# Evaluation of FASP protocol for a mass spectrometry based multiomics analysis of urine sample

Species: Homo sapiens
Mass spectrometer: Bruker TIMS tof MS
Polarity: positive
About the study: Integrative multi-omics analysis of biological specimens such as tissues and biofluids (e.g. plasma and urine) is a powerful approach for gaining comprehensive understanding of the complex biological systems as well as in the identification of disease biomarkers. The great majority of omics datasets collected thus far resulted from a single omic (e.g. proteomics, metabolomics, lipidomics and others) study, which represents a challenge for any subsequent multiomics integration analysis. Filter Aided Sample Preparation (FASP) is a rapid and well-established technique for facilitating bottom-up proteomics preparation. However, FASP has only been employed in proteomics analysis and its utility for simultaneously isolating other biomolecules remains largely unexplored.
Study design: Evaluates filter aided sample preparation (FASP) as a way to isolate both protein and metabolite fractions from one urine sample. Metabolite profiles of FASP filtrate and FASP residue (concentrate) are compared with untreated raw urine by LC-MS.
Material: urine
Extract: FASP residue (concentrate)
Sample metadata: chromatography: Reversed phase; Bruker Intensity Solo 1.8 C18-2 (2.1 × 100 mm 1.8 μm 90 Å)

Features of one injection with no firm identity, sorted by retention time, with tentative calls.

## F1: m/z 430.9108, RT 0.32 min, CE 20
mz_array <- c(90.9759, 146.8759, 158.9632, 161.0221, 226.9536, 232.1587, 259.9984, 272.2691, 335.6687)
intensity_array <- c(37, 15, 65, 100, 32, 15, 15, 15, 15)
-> Likely inorganic or metal-containing ion. This scan alone may not settle the call. Confidence 0.78.

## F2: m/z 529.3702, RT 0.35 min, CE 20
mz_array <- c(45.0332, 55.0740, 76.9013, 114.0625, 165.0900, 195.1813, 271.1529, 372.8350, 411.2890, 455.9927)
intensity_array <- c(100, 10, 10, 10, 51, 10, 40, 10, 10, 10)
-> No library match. No formula scored well. Fragments with one fitting formula: 165.0900 C10H13O2+, 45.0332 C2H5O+.

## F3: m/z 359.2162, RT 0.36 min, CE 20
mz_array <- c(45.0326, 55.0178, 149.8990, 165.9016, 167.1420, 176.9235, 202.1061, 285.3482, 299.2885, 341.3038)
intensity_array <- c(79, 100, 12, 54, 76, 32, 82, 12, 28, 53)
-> Ion formula probably C20H32NaO4+. Much of the strong signal is not assigned to this ion.

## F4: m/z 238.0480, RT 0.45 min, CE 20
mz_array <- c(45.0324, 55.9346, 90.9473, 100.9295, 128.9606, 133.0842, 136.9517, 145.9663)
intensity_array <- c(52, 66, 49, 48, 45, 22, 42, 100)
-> Likely inorganic or metal-containing ion. Confidence 0.65.

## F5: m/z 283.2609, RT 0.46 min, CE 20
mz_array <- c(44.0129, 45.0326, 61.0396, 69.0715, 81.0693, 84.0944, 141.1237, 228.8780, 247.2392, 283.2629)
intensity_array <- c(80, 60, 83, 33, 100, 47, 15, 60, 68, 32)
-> Ion formula probably C18H35O2+. The spectrum may be mixed.

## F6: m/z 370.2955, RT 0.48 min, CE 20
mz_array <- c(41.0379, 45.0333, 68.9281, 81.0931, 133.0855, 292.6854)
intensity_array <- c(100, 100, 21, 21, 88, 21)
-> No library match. No formula scored well. Fragments with one fitting formula: 45.0333 C2H5O+, 41.0379 C3H5+.

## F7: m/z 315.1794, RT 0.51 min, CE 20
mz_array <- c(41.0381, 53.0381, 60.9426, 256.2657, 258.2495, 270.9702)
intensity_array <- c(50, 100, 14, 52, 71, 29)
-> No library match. No formula scored well. Fragments with one fitting formula: 53.0381 C4H5+, 41.0381 C3H5+.

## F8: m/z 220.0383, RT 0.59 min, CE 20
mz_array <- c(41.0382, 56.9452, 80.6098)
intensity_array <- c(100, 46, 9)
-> Probably not a sample metabolite as such: iron adduct ion, FeC7H16O4+. This scan alone may not settle the call. Confidence 0.70.

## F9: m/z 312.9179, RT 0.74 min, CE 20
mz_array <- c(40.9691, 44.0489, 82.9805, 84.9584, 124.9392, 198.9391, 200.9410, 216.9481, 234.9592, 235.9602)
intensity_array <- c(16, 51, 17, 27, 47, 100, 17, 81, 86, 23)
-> Likely inorganic or metal-containing ion. Confidence 0.65.

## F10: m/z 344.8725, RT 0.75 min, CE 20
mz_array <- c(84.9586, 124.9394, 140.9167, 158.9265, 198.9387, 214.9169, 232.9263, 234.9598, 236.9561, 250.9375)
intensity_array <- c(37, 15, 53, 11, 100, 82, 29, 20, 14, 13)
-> Likely inorganic or metal-containing ion. Confidence 0.65.

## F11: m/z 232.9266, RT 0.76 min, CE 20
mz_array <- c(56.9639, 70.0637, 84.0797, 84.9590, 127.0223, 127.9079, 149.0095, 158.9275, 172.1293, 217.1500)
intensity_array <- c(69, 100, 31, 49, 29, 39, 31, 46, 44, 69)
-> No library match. No formula scored well. Precursor loses C2H2O3 to 158.9275.

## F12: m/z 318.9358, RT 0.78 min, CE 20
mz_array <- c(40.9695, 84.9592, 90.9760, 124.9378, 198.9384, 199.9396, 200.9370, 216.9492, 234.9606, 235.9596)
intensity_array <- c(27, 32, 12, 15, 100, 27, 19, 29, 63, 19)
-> Likely inorganic or metal-containing ion. Confidence 0.65.

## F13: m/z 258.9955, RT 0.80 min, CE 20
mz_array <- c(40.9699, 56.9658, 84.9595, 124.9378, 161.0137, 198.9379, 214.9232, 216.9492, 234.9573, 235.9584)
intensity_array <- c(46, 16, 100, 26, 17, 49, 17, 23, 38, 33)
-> Likely inorganic or metal-containing ion. Confidence 0.65. The spectrum may be mixed.

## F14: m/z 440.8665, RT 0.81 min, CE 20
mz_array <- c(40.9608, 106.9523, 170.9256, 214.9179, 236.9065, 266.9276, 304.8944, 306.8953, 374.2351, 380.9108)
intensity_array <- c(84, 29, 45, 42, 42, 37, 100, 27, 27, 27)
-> Likely inorganic or metal-containing ion. Confidence 0.65.

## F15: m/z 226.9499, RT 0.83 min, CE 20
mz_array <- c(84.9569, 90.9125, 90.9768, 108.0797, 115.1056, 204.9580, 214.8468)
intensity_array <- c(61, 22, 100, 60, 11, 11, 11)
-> Likely inorganic or metal-containing ion. Confidence 0.65.

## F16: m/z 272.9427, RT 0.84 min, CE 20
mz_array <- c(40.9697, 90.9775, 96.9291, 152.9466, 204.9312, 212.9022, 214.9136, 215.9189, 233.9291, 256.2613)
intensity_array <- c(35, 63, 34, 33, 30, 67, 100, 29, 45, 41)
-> Likely inorganic or metal-containing ion. Confidence 0.65.

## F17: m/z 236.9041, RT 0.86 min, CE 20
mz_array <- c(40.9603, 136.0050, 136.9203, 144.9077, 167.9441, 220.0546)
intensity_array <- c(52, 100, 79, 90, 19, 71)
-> Likely inorganic or metal-containing ion. Confidence 0.65.

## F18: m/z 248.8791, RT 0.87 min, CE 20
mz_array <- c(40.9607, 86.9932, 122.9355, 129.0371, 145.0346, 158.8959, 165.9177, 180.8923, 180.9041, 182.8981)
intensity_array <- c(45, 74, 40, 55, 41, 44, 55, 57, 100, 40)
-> Likely inorganic or metal-containing ion. Confidence 0.65.

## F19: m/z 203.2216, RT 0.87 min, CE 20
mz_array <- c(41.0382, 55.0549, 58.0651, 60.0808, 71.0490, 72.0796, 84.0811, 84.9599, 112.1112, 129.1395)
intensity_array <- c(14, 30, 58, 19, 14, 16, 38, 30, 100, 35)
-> Ion C10H27N4+, likely [M+H]+ of C10H26N4; structure open.

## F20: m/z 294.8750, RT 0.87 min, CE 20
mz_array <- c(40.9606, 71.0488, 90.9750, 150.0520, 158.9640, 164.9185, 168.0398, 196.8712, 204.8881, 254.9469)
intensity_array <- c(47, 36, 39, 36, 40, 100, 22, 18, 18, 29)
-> Likely inorganic or metal-containing ion. Confidence 0.65.

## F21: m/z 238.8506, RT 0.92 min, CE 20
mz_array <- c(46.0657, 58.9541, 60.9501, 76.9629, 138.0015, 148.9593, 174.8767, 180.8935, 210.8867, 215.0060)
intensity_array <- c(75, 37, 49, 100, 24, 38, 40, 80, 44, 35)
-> Likely inorganic or metal-containing ion. Confidence 0.65.

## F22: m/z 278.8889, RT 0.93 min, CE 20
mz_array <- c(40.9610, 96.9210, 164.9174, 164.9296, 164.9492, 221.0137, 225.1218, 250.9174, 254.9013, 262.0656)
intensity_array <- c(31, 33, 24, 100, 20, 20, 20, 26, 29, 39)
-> Likely inorganic or metal-containing ion. Confidence 0.65.

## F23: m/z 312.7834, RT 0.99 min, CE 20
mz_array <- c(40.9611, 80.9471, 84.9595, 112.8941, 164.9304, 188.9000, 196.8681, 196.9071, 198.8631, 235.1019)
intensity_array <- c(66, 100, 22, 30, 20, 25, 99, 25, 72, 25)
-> Likely inorganic or metal-containing ion. Confidence 0.65.

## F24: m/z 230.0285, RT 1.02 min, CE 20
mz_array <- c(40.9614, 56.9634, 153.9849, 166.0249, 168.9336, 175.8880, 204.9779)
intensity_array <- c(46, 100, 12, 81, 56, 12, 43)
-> Likely inorganic or metal-containing ion. Confidence 0.65.

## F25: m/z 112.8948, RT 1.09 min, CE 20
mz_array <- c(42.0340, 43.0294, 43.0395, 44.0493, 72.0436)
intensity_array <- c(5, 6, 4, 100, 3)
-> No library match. No formula scored well.

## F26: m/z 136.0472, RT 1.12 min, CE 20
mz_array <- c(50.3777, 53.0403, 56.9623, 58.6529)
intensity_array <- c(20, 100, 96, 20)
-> The ion is C4H7N3NaO+. This ion alone may not settle the call. Much of the strong signal is not assigned to this ion.

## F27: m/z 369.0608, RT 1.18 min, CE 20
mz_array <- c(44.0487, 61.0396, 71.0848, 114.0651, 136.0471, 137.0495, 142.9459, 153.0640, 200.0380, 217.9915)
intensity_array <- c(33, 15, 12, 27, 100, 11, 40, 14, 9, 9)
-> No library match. No formula scored well. Fragments with one fitting formula: 114.0651 C4H8N3O+, 71.0848 C5H11+, 44.0487 C2H6N+.

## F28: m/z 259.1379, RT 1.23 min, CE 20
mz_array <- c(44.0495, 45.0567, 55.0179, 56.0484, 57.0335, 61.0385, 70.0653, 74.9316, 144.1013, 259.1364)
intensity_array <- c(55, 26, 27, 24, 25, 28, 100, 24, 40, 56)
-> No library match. No formula scored well. Fragments with one fitting formula: 144.1013 C7H14NO2+, 57.0335 C3H5O+, 55.0179 C3H3O+, 44.0495 C2H6N+.

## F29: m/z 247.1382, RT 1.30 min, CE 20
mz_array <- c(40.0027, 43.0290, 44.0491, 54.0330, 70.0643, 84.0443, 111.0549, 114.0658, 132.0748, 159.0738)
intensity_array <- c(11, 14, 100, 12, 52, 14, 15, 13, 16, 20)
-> Ion formula probably C9H19N4O4+. This ion alone may not settle the call. Confidence 0.80. The spectrum may be mixed.
Peak formulas, by exact mass: 44.0491: C2H6N+; 54.0330: C3H4N+; 70.0643: C4H8N+; 84.0443: C4H6NO+; 111.0549: C5H7N2O+; 114.0658: C4H8N3O+; 132.0748: C4H10N3O2+

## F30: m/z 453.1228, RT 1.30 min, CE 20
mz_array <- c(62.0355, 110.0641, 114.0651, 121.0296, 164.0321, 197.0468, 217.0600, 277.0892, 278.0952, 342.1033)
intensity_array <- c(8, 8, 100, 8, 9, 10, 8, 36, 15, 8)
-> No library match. No formula scored well. Fragments with one fitting formula: 114.0651 C4H8N3O+.

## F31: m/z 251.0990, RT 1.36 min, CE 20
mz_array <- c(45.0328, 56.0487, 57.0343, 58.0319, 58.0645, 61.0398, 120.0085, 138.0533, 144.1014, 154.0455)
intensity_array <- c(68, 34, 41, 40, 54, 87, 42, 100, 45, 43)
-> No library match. No formula scored well. Fragments with one fitting formula: 58.0645 C3H8N+, 56.0487 C3H6N+, 45.0328 C2H5O+.

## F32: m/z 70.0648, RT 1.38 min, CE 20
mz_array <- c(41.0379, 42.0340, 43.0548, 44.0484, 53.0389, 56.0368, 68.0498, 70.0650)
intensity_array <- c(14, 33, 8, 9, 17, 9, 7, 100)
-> Ion C4H8N+, likely [M+H]+ of C4H7N; structure open. Confidence 0.85.
Peak formulas, by exact mass: 41.0379: C3H5+ (loss of CH3N); 42.0340: C2H4N+ (loss of C2H4); 43.0548: C3H7+ (loss of HCN); 44.0484: C2H6N+ (loss of C2H2); 53.0389: C4H5+ (loss of NH3); 70.0650: precursor

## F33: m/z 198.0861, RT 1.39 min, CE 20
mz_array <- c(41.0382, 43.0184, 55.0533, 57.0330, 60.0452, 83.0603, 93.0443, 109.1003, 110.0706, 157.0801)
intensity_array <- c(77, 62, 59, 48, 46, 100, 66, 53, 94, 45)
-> [M+H]+ of C8H11N3O3; best candidate, uncertain: N-Acetylhistidine, CC(=O)NC(Cc1cnc[nH]1)C(=O)O. Likely class: Carboxylic acids and derivatives. This scan alone may not settle the call. Confidence 0.53.
Chance of each structure for C8H11N3O3 [M+H]+: N-Acetylhistidine, CC(=O)NC(Cc1cnc[nH]1)C(=O)O: 53%; not listed: 47%
Peak formulas, by exact mass: 41.0382: C3H5+; 43.0184: C2H3O+; 55.0533: C4H7+; 57.0330: C3H5O+; 83.0603: C4H7N2+; 93.0443: C5H5N2+; 110.0706: C5H8N3+ (loss of C3H4O3)

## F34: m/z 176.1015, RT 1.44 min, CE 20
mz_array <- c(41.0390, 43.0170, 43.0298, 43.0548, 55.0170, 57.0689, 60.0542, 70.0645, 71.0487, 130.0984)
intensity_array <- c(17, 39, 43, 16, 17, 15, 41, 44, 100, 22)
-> Ion C6H14N3O3+, likely [M+H]+ of C6H13N3O3; structure open. This scan alone may not settle the call. Confidence 0.92.
Chance of each structure for C6H13N3O3 [M+H]+: 5-Guanidino-2-hydroxypentanoic acid, N=C(N)NCCCC(O)C(=O)O: 31%; not listed: 69%
Peak formulas, by exact mass: 41.0390: C3H5+; 43.0170: C2H3O+; 43.0548: C3H7+; 55.0170: C3H3O+; 57.0689: C4H9+; 70.0645: C4H8N+; 71.0487: C4H7O+
